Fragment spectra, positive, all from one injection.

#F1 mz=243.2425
mz: 160.9505, y: 7.53
mz: 209.1351, y: 14.82
mz: 212.2003, y: 100.00, label: C13H26NO+
mz: 212.7507, y: 3.82
mz: 213.2081, y: 25.81
mz: 225.0806, y: 11.34
mz: 226.2150, y: 35.64
mz: 237.0828, y: 8.68
Assignment: Tentative composition C14H31N2O+. Confidence 0.73. Observed at 4.5 min.
Possible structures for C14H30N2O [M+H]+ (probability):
N-[3-(methylamino)propyl]decanamide, CCCCCCCCCC(=O)NCCCNC (in silico) 7%
4-(methylamino)-N-(7-methyloctyl)butanamide, CNCCCC(=O)NCCCCCCC(C)C 6%
something else 87%

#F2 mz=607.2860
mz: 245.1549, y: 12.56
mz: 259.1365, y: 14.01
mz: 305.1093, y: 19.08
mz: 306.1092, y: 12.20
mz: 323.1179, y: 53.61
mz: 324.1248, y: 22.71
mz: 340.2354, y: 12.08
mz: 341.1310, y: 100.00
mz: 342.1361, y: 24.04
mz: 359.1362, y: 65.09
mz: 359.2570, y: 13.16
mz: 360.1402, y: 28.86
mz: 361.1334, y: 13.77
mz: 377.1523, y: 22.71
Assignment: Unknown. Observed at 5.8 min.

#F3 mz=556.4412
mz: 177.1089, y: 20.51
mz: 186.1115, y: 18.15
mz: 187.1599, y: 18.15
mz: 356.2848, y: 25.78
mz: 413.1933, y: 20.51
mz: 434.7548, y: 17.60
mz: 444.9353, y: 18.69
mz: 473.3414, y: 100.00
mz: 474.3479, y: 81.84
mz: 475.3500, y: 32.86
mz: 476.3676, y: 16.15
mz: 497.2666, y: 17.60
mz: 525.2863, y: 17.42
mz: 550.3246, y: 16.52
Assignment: Tentative composition C28H62NO9+. Some main peaks are unassigned, so the spectrum may be mixed. Observed at 6.7 min.

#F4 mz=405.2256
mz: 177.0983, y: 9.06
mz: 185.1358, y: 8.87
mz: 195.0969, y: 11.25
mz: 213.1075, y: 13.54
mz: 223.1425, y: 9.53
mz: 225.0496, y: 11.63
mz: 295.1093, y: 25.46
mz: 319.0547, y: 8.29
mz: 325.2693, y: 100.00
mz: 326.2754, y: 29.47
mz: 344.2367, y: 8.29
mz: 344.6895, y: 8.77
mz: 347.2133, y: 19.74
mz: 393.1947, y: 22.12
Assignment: Tentative composition C18H38NaO6S+. This scan alone may not settle the call. Some main peaks are unassigned, so the spectrum may be mixed. Observed at 7.2 min.

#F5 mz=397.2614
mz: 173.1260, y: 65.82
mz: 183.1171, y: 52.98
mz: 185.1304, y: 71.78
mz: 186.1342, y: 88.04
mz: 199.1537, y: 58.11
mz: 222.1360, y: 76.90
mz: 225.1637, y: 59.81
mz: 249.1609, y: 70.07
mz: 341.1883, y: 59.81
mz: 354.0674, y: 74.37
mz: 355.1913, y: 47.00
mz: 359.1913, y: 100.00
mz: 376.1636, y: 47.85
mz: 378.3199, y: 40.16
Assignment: Tentative composition C19H41O6S+. Another ion of the same compound would help confirm this. Some main peaks are unassigned, so the spectrum may be mixed. Observed at 7.6 min.

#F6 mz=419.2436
mz: 187.1288, y: 4.50
mz: 200.1084, y: 4.13
mz: 207.0262, y: 4.57
mz: 247.0857, y: 4.32
mz: 250.1454, y: 16.52
mz: 251.0826, y: 4.88
mz: 251.0958, y: 6.19
mz: 310.1602, y: 4.38
mz: 339.2870, y: 100.00, label: C19H40NaO3+
mz: 340.2970, y: 8.94
mz: 342.1775, y: 4.57
mz: 371.2556, y: 4.50
mz: 377.1995, y: 6.32
mz: 404.0687, y: 6.38
Assignment: C19H40NaO6S+; most likely C19H40O6S as [M+Na]+. No structure assigned. This scan alone may not settle the call. Confidence 0.92. Observed at 7.6 min.
Possible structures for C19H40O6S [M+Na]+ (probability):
2-(2-pentadecoxyethoxy)ethyl hydrogen sulfate, CCCCCCCCCCCCCCCOCCOCCOS(=O)(=O)O 18%
1,3-bis(2-ethylhexoxy)propan-2-yl hydrogen sulfate, CCCCC(CC)COCC(COCC(CC)CCCC)OS(=O)(=O)O 6%
[(2R)-3-hexadecoxy-2-hydroxypropyl] hydrogen sulfate, CCCCCCCCCCCCCCCCOCC(O)COS(=O)(=O)O 5%
1,3-bis(6-methylheptoxy)propan-2-yl hydrogen sulfate, CC(C)CCCCCOCC(COCCCCCC(C)C)OS(=O)(=O)O 5%
something else 66%

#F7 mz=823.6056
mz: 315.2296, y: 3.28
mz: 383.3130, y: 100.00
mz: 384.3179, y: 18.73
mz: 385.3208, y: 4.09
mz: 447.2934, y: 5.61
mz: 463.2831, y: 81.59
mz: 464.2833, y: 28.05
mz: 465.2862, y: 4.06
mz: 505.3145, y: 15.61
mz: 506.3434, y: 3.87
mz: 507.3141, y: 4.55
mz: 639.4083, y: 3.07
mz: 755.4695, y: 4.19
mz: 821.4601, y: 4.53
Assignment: Tentative composition C47H85NO8P+. The selected precursor is its M+1 isotope peak. Observed at 8.6 min.

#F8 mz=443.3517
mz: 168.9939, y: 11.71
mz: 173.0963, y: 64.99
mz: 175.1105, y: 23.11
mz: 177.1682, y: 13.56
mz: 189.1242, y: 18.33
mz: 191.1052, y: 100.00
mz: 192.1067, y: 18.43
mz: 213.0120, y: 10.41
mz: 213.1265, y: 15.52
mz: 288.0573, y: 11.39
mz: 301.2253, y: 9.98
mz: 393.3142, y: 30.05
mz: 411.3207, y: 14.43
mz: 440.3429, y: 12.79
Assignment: C29H47O3+; most likely C29H46O3 as [M+H]+. No structure assigned. Observed at 9.1 min.

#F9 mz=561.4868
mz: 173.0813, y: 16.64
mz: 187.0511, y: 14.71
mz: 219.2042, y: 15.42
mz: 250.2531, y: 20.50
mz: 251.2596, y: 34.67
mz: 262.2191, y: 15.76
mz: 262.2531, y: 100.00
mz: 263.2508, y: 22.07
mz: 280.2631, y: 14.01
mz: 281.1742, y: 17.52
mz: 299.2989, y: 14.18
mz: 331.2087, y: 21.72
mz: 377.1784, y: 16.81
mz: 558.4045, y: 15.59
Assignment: Tentative composition C36H65O4+. This spectrum alone may not be enough to confirm it. Some main peaks are unassigned, so the spectrum may be mixed. Observed at 10.1 min.

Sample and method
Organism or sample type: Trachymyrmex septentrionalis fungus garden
Acquired on: maXis
Method: C18 reversed phase, ESI, maXis Q-TOF
Extract: dichloromethane/methanol
Material: fungus garden
Dataset: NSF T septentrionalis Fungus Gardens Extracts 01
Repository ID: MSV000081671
